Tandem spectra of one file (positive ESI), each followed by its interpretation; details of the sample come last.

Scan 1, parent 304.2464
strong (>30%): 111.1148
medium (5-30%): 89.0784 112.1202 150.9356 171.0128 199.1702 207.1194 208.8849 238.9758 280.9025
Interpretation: Tentative composition C16H34NO4+. This scan alone may not settle the call. Some main peaks are unassigned, so the spectrum may be mixed. Retention 2.8 min.

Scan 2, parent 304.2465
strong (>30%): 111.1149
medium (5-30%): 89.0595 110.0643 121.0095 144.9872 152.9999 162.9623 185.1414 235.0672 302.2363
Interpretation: Tentative composition C16H34NO4+. This scan alone may not settle the call. Some main peaks are unassigned, so the spectrum may be mixed. Retention 3.9 min.

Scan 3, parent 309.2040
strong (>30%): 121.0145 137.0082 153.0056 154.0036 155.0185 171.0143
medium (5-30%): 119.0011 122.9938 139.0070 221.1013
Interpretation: No formula scored well. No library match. Retention 7.6 min.

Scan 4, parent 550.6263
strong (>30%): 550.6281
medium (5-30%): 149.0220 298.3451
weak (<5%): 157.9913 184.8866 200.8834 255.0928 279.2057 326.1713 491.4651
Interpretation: Tentative composition C38H80N+. This scan alone may not settle the call. Retention 8.8 min.

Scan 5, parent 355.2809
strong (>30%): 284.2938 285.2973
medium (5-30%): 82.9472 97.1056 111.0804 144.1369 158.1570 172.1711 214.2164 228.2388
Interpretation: No formula scored well. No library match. Retention 9.7 min.

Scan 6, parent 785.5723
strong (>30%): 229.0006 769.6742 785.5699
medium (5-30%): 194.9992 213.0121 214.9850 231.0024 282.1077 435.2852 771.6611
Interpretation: No formula scored well. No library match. Retention 9.8 min.

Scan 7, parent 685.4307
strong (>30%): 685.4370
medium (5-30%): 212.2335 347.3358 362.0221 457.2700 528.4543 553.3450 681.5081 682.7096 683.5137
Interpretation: Tentative composition C42H63NaO4P+. Another ion of the same compound would help confirm this. Retention 11.4 min.

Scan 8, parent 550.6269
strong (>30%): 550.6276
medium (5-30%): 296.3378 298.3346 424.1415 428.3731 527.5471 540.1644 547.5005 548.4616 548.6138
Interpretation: Tentative composition C38H80N+. Retention 13.4 min.

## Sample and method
Acquired on: maXis
Method: maXis, positive mode
Run type: blank
Title: 137 Standards maXis No Background Positive
